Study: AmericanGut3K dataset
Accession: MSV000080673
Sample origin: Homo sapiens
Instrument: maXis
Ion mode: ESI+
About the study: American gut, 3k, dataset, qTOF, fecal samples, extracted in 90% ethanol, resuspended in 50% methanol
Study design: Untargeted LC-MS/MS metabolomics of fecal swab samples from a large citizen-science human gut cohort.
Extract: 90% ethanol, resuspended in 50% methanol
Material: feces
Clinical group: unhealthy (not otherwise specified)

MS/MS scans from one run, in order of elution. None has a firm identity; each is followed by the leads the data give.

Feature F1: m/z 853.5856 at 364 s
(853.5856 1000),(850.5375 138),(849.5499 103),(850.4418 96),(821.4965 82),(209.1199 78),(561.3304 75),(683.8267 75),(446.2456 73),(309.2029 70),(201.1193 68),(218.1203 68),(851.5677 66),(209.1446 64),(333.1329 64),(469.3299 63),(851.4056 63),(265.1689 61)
Best ion formula, uncertain: C42H86NaO15+. This ion alone may not settle the call.

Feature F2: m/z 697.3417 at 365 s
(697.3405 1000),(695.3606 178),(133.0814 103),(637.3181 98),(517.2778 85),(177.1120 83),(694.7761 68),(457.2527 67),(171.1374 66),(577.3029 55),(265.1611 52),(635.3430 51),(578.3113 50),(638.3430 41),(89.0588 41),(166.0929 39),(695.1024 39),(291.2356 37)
Best ion formula, uncertain: C33H54NaO14+. This scan alone may not settle the call.

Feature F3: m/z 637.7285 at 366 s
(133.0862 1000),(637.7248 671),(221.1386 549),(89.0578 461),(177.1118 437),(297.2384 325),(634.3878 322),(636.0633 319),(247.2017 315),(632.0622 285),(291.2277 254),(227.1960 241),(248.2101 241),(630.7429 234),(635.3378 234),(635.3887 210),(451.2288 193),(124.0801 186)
Small ions: 133.0862 C6H13O3+. No formula scored well. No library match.

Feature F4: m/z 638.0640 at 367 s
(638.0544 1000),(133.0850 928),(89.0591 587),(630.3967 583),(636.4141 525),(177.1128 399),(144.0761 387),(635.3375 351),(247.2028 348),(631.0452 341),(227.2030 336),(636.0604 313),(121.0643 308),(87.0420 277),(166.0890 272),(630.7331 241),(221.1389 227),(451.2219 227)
Small ions: 144.0761 C5H10N3O2+, 89.0591 C4H9O2+. No formula scored well. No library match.

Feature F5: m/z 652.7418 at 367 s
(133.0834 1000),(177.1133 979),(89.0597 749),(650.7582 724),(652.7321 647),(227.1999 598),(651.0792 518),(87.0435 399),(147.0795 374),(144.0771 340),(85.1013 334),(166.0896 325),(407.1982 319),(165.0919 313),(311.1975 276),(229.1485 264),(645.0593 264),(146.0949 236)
Small ions: 89.0597 C4H9O2+, 87.0435 C4H7O2+, 85.1013 C6H13+. No formula scored well. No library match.

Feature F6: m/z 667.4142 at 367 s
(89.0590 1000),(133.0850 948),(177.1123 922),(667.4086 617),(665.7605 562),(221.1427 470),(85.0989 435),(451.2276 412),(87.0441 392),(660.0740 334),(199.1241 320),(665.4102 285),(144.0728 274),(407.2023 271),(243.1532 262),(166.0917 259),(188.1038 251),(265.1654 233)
Small ions: 89.0590 C4H9O2+, 87.0441 C4H7O2+. No formula scored well. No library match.

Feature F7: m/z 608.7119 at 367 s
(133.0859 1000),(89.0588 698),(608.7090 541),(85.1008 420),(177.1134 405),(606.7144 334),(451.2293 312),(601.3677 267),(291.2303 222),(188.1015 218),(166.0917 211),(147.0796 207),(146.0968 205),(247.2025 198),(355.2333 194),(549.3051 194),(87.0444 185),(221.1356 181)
Small ions: 146.0968 C10H12N+, 89.0588 C4H9O2+, 87.0444 C4H7O2+, 85.1008 C6H13+. No formula scored well. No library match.

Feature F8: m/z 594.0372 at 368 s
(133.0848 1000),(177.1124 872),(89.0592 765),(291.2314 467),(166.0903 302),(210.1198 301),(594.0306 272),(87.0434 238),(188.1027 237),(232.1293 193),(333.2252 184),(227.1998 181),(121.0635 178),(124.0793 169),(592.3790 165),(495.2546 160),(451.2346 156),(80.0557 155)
Small ions: 89.0592 C4H9O2+, 87.0434 C4H7O2+. No formula scored well. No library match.

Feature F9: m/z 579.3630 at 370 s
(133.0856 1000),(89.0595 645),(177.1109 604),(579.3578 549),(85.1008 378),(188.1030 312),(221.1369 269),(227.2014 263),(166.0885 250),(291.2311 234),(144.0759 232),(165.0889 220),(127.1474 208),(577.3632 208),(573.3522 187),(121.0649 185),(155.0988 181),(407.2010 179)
Small ions: 144.0759 C5H10N3O2+, 127.1474 C9H19+, 121.0649 C8H9O+, 89.0595 C4H9O2+, 85.1008 C6H13+. No formula scored well. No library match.

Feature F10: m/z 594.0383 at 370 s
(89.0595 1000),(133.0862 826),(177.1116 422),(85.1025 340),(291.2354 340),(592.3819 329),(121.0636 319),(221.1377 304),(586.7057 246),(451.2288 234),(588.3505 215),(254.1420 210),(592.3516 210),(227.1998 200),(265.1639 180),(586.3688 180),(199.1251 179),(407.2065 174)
Small ions: 133.0862 C6H13O3+, 89.0595 C4H9O2+. No formula scored well. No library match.

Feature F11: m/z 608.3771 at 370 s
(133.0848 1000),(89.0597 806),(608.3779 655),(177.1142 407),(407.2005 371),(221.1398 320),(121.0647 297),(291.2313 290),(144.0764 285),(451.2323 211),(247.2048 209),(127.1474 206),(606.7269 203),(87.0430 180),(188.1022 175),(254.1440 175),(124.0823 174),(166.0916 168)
Small ions: 127.1474 C9H19+, 89.0597 C4H9O2+, 87.0430 C4H7O2+. No formula scored well. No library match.

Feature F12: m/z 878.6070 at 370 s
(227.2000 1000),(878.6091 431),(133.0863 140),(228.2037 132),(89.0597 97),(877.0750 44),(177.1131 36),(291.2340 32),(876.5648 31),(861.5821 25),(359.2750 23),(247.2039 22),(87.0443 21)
Likely CCCCCCCCCCCC(=O)OCCOCCOCCOCCOCCOCCOCCOCCOCCOCCOCCOCCOCCOCCOCCO or a close isomer (C42H84O17, [M+NH4]+). Estimated probability 0.75.
Candidates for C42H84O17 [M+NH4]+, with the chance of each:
- CCCCCCCCCCCC(=O)OCCOCCOCCOCCOCCOCCOCCOCCOCCOCCOCCOCCOCCOCCOCCO, p=75%
- other, p=25%
Fragment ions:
- 878.6091 C42H88NO17+ precursor
- 227.2000 C14H27O2+
- 133.0863 C6H13O3+
- 89.0597 C4H9O2+

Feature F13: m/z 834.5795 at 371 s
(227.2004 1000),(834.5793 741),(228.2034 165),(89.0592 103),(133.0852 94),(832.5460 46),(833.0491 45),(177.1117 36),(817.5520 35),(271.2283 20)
Likely CCCCCCCCCCCC(=O)OCCOCCOCCOCCOCCOCCOCCOCCOCCOCCOCCOCCOCCOCCO or a close isomer (C40H80O16, [M+NH4]+). Class: Fatty Acyls. Estimated probability 0.76.
Candidates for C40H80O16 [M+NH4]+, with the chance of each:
- CCCCCCCCCCCC(=O)OCCOCCOCCOCCOCCOCCOCCOCCOCCOCCOCCOCCOCCOCCO, p=76%
- other, p=24%
Fragment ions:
- 834.5793 C40H84NO16+ precursor
- 227.2004 C14H27O2+
- 133.0852 C6H13O3+
- 89.0592 C4H9O2+

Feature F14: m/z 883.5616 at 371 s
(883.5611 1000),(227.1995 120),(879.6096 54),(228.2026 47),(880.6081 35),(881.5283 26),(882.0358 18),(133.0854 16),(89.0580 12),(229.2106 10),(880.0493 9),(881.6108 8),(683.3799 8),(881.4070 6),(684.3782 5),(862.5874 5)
Tentatively CCCCCCCCCCCC(=O)OCCOCCOCCOCCOCCOCCOCCOCCOCCOCCOCCOCCOCCOCCOCCO or a related isomer (C42H84O17, [M+Na]+).

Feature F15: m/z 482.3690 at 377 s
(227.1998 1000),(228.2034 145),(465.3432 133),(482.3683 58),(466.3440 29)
Likely CCCCCCCCCCCC(=O)OCCOCCOCCOCCOCCOCCO or a close isomer (C24H48O8, [M+NH4]+). Estimated probability 0.77.
Candidates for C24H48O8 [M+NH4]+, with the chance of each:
- CCCCCCCCCCCC(=O)OCCOCCOCCOCCOCCOCCO, p=77%
- other, p=23%
Fragment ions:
- 482.3683 C24H52NO8+ precursor
- 465.3432 C24H49O8+ loss of NH3
- 227.1998 C14H27O2+

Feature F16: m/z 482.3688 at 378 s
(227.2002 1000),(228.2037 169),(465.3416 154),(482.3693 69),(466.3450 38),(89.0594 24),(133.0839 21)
Likely CCCCCCCCCCCC(=O)OCCOCCOCCOCCOCCOCCO or a close isomer (C24H48O8, [M+NH4]+). Estimated probability 0.77.
Candidates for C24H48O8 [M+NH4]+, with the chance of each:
- CCCCCCCCCCCC(=O)OCCOCCOCCOCCOCCOCCO, p=77%
- other, p=23%
Fragment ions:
- 482.3693 C24H52NO8+ precursor
- 465.3416 C24H49O8+ loss of NH3
- 227.2002 C14H27O2+

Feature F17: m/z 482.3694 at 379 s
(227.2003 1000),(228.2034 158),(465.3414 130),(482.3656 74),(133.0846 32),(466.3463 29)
Likely CCCCCCCCCCCC(=O)OCCOCCOCCOCCOCCOCCO or a close isomer (C24H48O8, [M+NH4]+). Class: Fatty Acyls. Estimated probability 0.77.
Candidates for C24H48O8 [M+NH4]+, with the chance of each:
- CCCCCCCCCCCC(=O)OCCOCCOCCOCCOCCOCCO, p=77%
- other, p=23%
Fragment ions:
- 482.3656 C24H52NO8+ precursor
- 465.3414 C24H49O8+ loss of NH3
- 227.2003 C14H27O2+

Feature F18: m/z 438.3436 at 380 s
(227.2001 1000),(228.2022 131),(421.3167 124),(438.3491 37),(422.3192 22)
Likely CCCCCCCCCCCC(=O)OCCOCCOCCOCCOCCO or a close isomer (C22H44O7, [M+NH4]+). Class: Fatty Acyls. Estimated probability 0.75.
Candidates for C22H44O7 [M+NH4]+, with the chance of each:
- CCCCCCCCCCCC(=O)OCCOCCOCCOCCOCCO, p=75%
- other, p=25%
Fragment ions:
- 421.3167 C22H45O7+ loss of NH3
- 227.2001 C14H27O2+

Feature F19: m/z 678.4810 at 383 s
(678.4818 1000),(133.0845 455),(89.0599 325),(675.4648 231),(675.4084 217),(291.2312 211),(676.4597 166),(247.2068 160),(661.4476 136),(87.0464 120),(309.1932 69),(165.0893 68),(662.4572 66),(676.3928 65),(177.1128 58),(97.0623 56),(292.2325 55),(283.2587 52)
Best ion formula, uncertain: C35H68NO11+.

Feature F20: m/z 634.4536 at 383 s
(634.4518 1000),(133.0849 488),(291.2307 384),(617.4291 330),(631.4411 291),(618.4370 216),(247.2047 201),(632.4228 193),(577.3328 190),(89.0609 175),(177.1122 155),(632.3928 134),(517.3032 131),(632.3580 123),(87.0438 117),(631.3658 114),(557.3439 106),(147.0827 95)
[M+NH4]+ of C33H60O10; best candidate, uncertain: Nonoxynol-9, CCCCCCCCCc1ccc(OCCOCCOCCOCCOCCOCCOCCOCCOCCO)cc1.

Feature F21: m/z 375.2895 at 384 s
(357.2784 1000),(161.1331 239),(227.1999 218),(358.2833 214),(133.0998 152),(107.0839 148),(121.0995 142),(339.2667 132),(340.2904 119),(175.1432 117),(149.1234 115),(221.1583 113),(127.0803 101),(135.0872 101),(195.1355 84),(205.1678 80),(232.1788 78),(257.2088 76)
Ion formula C24H39O3+; adduct and structure open. This scan alone may not settle the call. Estimated probability 0.98.
Fragment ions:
- 357.2784 C24H37O2+ loss of H2O
- 339.2667 C24H35O+ loss of 2 H2O
- 227.1999 C14H27O2+
- 161.1331 C12H17+

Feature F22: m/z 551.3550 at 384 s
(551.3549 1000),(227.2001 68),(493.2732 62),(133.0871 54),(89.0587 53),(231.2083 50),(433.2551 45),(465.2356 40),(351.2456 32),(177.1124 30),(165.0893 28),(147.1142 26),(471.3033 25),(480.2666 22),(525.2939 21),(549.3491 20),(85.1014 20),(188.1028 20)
Best ion formula, uncertain: C29H52NaO8+. This ion alone may not settle the call.

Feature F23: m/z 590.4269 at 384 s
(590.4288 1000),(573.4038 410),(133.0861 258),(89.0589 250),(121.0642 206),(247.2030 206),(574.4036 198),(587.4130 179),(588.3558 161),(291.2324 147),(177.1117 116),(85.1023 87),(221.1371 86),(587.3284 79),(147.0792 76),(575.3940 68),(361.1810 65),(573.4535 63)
Ion formula C31H60NO9+; adduct and structure open. This scan alone may not settle the call.

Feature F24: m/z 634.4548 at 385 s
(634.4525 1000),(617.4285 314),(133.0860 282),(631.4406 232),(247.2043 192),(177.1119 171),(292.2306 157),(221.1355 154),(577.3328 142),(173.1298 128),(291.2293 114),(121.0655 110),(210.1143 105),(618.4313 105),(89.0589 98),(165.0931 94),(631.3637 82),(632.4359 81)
[M+NH4]+ of C33H60O10; best candidate, uncertain: Nonoxynol-9, CCCCCCCCCc1ccc(OCCOCCOCCOCCOCCOCCOCCOCCOCCO)cc1.

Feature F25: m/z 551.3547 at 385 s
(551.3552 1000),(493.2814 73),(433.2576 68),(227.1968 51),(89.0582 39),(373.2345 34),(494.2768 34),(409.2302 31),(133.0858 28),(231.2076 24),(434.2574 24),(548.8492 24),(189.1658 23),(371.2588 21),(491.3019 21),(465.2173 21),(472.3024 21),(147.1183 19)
Best ion formula, uncertain: C31H51O8+. This scan alone may not settle the call.
